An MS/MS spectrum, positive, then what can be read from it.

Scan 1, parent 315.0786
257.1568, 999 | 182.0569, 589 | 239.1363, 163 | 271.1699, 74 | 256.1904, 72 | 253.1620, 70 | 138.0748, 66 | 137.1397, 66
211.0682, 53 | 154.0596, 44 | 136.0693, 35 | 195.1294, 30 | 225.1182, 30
Best ion formula, uncertain: C10H16N2NaO8+. A better scan would help confirm this. Some main peaks are unassigned, so the spectrum may be mixed. RT 2.5 min.

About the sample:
Sample origin: Homo sapiens
Acquired on: LTQ Orbitrap Velos (Thermo Scientific)
Run details: material: maternal plasma
Study: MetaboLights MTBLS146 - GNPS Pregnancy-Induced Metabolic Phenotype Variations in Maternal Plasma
